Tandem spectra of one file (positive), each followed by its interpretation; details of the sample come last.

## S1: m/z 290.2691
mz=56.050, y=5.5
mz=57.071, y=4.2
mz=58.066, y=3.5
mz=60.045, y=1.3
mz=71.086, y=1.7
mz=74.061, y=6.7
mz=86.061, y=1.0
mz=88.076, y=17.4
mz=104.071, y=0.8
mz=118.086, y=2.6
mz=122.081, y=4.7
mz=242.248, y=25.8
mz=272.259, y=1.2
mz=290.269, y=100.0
Likely formula C16H35NO3 ([M+H]+, ion C16H36NO3+). Likely class: Organonitrogen compounds. RT 7.0 min.
Candidates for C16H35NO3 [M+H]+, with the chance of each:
- N,N-bis(2-hydroxyethyl)dodecan-1-amine oxide, CCCCCCCCCCCC[N+]([O-])(CCO)CCO, p=0.49
- not listed, p=0.51

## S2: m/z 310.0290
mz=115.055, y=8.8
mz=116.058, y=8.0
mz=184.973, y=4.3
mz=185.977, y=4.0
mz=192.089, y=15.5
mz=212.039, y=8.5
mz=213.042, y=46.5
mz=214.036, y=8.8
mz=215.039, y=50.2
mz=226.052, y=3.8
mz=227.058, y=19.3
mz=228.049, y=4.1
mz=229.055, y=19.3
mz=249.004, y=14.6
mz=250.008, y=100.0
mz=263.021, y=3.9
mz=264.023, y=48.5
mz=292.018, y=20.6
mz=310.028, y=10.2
Likely formula C14H9ClFNO4 ([M+H]+, ion C14H10ClFNO4+). RT 7.3 min.

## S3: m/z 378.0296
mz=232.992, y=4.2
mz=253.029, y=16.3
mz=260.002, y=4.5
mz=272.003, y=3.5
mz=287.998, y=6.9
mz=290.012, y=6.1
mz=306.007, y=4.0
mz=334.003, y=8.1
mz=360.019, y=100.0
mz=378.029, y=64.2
The ion is C18H14Cl2NO4+. RT 7.1 min.

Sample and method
Organism or sample type: Homo sapiens
Study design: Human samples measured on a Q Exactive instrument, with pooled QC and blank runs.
Method: Q Exactive
Title: data grenoble-08-06-2020-blabla
